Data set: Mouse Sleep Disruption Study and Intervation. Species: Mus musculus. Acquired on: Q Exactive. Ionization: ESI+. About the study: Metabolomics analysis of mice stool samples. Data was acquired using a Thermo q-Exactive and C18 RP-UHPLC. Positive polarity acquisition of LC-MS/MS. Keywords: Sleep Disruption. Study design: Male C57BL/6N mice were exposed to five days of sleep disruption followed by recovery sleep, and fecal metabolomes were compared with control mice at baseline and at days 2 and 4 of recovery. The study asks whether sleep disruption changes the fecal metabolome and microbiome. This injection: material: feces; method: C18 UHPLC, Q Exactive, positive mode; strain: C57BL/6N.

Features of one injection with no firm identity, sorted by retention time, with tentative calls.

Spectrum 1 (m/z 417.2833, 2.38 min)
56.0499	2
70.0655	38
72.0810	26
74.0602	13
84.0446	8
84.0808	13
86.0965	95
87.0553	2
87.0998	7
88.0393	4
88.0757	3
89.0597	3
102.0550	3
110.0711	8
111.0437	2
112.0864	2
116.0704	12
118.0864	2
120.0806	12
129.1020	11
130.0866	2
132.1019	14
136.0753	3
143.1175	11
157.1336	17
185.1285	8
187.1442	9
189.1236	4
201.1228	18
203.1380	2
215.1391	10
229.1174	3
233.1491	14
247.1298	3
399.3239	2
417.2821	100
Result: Low-mass fragments fit 120.0806 C8H10N+, 116.0704 C5H10NO2+, 86.0965 C5H12N+, 84.0808 C5H10N+, 84.0446 C4H6NO+, 74.0602 C3H8NO+, 72.0810 C4H10N+, 70.0655 C4H8N+. Commonly read as 86.0965 (leucine or isoleucine immonium), 70.0655 (proline immonium), though other structures fit.

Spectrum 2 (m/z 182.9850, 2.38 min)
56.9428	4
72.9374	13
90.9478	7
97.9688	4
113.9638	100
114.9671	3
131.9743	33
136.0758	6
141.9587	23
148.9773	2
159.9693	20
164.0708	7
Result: Reads as inorganic or metal-containing ion. Confidence 0.80.

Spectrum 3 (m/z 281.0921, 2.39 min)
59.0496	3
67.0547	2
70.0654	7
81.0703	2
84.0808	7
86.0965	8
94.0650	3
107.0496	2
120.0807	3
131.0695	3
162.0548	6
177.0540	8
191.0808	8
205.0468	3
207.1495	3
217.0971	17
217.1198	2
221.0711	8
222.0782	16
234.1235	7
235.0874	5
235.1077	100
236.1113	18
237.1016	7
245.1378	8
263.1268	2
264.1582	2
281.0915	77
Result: Tentative composition C16H13N2O3+. A better scan would help confirm this.

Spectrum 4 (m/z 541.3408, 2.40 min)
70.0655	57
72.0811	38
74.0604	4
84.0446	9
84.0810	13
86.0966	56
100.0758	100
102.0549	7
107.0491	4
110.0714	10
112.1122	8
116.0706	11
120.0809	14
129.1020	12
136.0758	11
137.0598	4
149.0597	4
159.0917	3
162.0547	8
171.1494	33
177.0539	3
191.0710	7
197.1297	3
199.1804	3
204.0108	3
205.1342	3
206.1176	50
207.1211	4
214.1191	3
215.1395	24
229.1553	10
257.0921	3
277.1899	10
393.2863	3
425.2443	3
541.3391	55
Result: C30H45N4O5+; most likely C30H44N4O5 as [M+H]+. No structure assigned. A better scan would help confirm this. Confidence 0.76.
Peak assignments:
- 541.3391 = C30H45N4O5+ (precursor)
- 277.1899 = C16H25N2O2+
- 229.1553 = C11H21N2O3+
- 215.1395 = C10H19N2O3+
- 206.1176 = C12H16NO2+
- 191.0710 = C11H11O3+
- 171.1494 = C9H19N2O+
- 162.0547 = C9H8NO2+
- 136.0758 = C8H10NO+
- 129.1020 = C6H13N2O+
- 120.0809 = C8H10N+
- 116.0706 = C5H10NO2+
- 112.1122 = C7H14N+
- 110.0714 = C5H8N3+
- 102.0549 = C4H8NO2+
- 100.0758 = C5H10NO+
- 86.0966 = C5H12N+
- 84.0810 = C5H10N+
- 84.0446 = C4H6NO+
- 74.0604 = C3H8NO+
- 72.0811 = C4H10N+
- 70.0655 = C4H8N+

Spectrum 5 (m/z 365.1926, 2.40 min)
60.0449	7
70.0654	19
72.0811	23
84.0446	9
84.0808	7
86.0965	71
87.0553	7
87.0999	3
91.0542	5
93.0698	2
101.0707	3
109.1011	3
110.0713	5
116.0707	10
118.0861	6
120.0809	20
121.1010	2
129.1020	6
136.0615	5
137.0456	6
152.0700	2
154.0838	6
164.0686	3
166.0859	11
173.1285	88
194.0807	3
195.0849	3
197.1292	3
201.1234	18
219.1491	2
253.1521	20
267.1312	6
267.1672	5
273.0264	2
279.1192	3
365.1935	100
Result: Low-mass fragments fit 120.0809 C8H10N+, 118.0861 C5H12NO2+, 116.0707 C5H10NO2+, 91.0542 C7H7+, 87.0553 C3H7N2O+, 86.0965 C5H12N+, 84.0808 C5H10N+, 84.0446 C4H6NO+, 72.0811 C4H10N+, 70.0654 C4H8N+, 60.0449 C2H6NO+. Commonly read as 120.0809 (phenylalanine immonium), 86.0965 (leucine or isoleucine immonium), 70.0654 (proline immonium), though other structures fit. Ranked ion formulas (unconfirmed): C15H29N2O8+ (93% of fragment height).

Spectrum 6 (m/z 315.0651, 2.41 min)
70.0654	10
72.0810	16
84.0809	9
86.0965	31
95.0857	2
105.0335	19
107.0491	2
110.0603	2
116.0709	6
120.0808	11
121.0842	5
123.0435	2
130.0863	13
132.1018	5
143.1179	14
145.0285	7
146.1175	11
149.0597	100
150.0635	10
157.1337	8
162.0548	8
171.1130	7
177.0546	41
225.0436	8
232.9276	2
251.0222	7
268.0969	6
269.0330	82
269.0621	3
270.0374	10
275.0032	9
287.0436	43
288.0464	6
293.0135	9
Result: Low-mass fragments fit 120.0808 C8H10N+, 116.0709 C5H10NO2+, 86.0965 C5H12N+, 84.0809 C5H10N+, 72.0810 C4H10N+, 70.0654 C4H8N+. Commonly read as 86.0965 (leucine or isoleucine immonium), though other structures fit.

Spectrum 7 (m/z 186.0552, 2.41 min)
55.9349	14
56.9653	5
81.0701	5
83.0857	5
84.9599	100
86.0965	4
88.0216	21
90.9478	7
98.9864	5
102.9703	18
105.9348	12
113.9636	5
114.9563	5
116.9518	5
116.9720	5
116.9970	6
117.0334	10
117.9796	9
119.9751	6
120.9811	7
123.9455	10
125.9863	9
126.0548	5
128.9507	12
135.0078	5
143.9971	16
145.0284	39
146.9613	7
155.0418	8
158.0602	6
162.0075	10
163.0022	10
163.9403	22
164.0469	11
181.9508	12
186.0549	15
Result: Likely calcium adduct ion: CaC5H12N3O2+. Confidence 0.52.

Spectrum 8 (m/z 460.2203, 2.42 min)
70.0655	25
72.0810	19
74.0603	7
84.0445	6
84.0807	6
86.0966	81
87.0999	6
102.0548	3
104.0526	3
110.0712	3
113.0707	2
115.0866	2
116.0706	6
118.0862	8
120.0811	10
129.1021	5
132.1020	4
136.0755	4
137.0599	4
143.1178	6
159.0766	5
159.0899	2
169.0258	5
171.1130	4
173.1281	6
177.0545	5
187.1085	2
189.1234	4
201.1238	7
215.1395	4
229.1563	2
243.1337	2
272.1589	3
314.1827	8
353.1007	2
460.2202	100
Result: C25H31N3NaO4+; most likely C25H31N3O4 as [M+Na]+. No structure assigned. Another ion of the same compound would help confirm this. Confidence 0.88.
Peak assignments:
- 460.2202 = C25H31N3NaO4+ (precursor)
- 314.1827 = C16H25N3NaO2+
- 189.1234 = C8H17N2O3+
- 177.0545 = C10H9O3+
- 173.1281 = C8H17N2O2+
- 171.1130 = C8H15N2O2+
- 169.0258 = C9H6NaO2+
- 159.0766 = C6H11N2O3+
- 143.1178 = C7H15N2O+
- 137.0599 = C8H9O2+
- 136.0755 = C8H10NO+
- 132.1020 = C6H14NO2+
- 129.1021 = C6H13N2O+
- 120.0811 = C8H10N+
- 118.0862 = C5H12NO2+
- 116.0706 = C5H10NO2+
- 110.0712 = C5H8N3+
- 86.0966 = C5H12N+
- 84.0807 = C5H10N+
- 84.0445 = C4H6NO+
- 74.0603 = C3H8NO+
- 72.0810 = C4H10N+
- 70.0655 = C4H8N+

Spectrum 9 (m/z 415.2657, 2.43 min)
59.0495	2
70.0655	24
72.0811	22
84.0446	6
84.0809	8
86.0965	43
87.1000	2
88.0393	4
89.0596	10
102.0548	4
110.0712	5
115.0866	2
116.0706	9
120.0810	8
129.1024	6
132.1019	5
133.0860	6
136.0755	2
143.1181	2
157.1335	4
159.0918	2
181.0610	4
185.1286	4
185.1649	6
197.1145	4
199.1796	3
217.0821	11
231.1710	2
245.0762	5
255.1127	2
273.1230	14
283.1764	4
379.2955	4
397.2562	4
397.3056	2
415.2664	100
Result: Precursor loses H2O to 397.2562. Low-mass fragments fit 120.0810 C8H10N+, 116.0706 C5H10NO2+, 102.0548 C4H8NO2+, 89.0596 C4H9O2+, 88.0393 C3H6NO2+, 86.0965 C5H12N+, 84.0809 C5H10N+, 84.0446 C4H6NO+, 72.0811 C4H10N+, 70.0655 C4H8N+. Commonly read as 120.0810 (phenylalanine immonium), 89.0596 (polyethylene glycol unit), 86.0965 (leucine or isoleucine immonium), though other structures fit.

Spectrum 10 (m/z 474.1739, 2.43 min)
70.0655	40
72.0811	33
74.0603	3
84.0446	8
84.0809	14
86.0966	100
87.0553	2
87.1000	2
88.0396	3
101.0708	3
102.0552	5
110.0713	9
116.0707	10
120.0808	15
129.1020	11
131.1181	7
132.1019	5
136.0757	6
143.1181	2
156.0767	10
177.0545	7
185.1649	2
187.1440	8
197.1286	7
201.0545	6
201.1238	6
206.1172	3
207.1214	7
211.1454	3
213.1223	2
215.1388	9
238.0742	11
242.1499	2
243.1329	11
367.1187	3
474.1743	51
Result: Low-mass fragments fit 120.0808 C8H10N+, 116.0707 C5H10NO2+, 102.0552 C4H8NO2+, 86.0966 C5H12N+, 84.0809 C5H10N+, 84.0446 C4H6NO+, 72.0811 C4H10N+, 70.0655 C4H8N+. Commonly read as 120.0808 (phenylalanine immonium), 86.0966 (leucine or isoleucine immonium), 70.0655 (proline immonium), though other structures fit.

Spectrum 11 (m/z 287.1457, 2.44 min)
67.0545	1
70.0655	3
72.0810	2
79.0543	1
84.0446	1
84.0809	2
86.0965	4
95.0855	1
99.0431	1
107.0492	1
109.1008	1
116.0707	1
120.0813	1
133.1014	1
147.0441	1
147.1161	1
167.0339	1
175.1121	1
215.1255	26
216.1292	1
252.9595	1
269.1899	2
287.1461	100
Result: Low-mass fragments fit 86.0965 C5H12N+, 84.0809 C5H10N+, 72.0810 C4H10N+, 70.0655 C4H8N+. Commonly read as 86.0965 (leucine or isoleucine immonium), though other structures fit.

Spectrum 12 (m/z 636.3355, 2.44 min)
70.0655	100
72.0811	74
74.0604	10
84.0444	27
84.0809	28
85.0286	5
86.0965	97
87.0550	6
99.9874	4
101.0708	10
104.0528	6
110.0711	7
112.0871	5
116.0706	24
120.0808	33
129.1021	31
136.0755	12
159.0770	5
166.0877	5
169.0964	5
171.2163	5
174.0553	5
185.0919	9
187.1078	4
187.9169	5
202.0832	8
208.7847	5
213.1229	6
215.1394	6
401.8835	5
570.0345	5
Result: Low-mass fragments fit 120.0808 C8H10N+, 116.0706 C5H10NO2+, 101.0708 C4H9N2O+, 87.0550 C3H7N2O+, 86.0965 C5H12N+, 85.0286 C4H5O2+, 84.0809 C5H10N+, 84.0444 C4H6NO+, 74.0604 C3H8NO+, 72.0811 C4H10N+, 70.0655 C4H8N+. Commonly read as 120.0808 (phenylalanine immonium), 86.0965 (leucine or isoleucine immonium), 84.0809 (lysine or pipecolate immonium), though other structures fit.

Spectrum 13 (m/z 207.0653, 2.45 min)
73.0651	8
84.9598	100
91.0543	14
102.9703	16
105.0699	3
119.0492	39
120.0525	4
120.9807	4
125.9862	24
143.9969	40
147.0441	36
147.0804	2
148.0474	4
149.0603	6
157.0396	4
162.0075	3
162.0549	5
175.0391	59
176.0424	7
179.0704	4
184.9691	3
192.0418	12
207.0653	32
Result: Tentatively Sinapic acid, COc1cc(C=CC(=O)O)cc(OC)c1O (C11H12O5, [M+H-H2O]+).

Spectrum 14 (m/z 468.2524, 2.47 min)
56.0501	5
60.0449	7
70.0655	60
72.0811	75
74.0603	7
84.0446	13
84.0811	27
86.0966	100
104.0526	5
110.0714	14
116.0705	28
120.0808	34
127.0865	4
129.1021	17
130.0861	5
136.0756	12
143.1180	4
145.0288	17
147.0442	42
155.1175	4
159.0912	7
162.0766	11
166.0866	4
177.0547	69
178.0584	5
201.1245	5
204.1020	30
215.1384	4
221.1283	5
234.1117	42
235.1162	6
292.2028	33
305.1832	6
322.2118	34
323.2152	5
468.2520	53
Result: [M+H]+ of C26H33N3O5; a weak lead is COc1cc(C=CC(=O)N(CCCCN)CCCNC(=O)C=Cc2ccc(O)cc2)ccc1O or something close to it. Likely class: Cinnamic acids and derivatives. Confidence 0.52.
Peak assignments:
- 468.2520 = C26H34N3O5+ (precursor)
- 322.2118 = C17H28N3O3+
- 292.2028 = C16H26N3O2+
- 234.1117 = C13H16NO3+
- 221.1283 = C12H17N2O2+
- 215.1384 = C10H19N2O3+
- 204.1020 = C12H14NO2+
- 201.1245 = C9H17N2O3+
- 177.0547 = C10H9O3+
- 166.0866 = C9H12NO2+
- 162.0766 = C6H12NO4+
- 159.0912 = C10H11N2+
- 155.1175 = C8H15N2O+
- 147.0442 = C9H7O2+
- 145.0288 = C9H5O2+
- 143.1180 = C7H15N2O+
- 136.0756 = C8H10NO+
- 130.0861 = C6H12NO2+
- 129.1021 = C6H13N2O+
- 127.0865 = C6H11N2O+
- 120.0808 = C8H10N+
- 116.0705 = C5H10NO2+
- 110.0714 = C5H8N3+
- 86.0966 = C5H12N+
- 84.0811 = C5H10N+
- 84.0446 = C4H6NO+
- 74.0603 = C3H8NO+
- 72.0811 = C4H10N+
- 70.0655 = C4H8N+
- 60.0449 = C2H6NO+
- 56.0501 = C3H6N+
Ranked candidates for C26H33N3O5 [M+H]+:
- COc1cc(C=CC(=O)N(CCCCN)CCCNC(=O)C=Cc2ccc(O)cc2)ccc1O, p=0.08
- COc1cc(C=CC(=O)NCCCCNCCCNC(=O)C=Cc2ccc(O)cc2)ccc1O, p=0.07
- COc1cc(C=CC(=O)NCCCN(CCCCN)C(=O)C=Cc2ccc(O)cc2)ccc1O, p=0.06
- COc1cc(C=CC(=O)NCCCNCCCCNC(=O)C=Cc2ccc(O)cc2)ccc1O, p=0.06
- other, p=0.73

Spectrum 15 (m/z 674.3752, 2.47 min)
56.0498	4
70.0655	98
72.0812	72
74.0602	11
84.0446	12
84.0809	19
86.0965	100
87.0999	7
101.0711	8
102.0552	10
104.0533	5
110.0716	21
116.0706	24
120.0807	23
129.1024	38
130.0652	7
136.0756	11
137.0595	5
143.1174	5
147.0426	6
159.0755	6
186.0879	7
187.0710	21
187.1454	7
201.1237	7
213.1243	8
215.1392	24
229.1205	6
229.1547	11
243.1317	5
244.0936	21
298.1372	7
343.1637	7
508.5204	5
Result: Tentative composition C29H52N7O11+. A better scan would help confirm this. Confidence 0.61.
Peak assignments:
- 229.1547 = C11H21N2O3+
- 229.1205 = C11H13N6+
- 215.1392 = C10H19N2O3+
- 213.1243 = C10H17N2O3+
- 201.1237 = C9H17N2O3+
- 187.0710 = C7H11N2O4+
- 186.0879 = C7H12N3O3+
- 159.0755 = C6H11N2O3+
- 143.1174 = C7H15N2O+
- 137.0595 = C8H9O2+
- 136.0756 = C8H10NO+
- 130.0652 = C9H8N+
- 129.1024 = C6H13N2O+
- 120.0807 = C8H10N+
- 116.0706 = C5H10NO2+
- 110.0716 = C5H8N3+
- 102.0552 = C4H8NO2+
- 101.0711 = C4H9N2O+
- 86.0965 = C5H12N+
- 84.0809 = C5H10N+
- 84.0446 = C4H6NO+
- 74.0602 = C3H8NO+
- 72.0812 = C4H10N+
- 70.0655 = C4H8N+
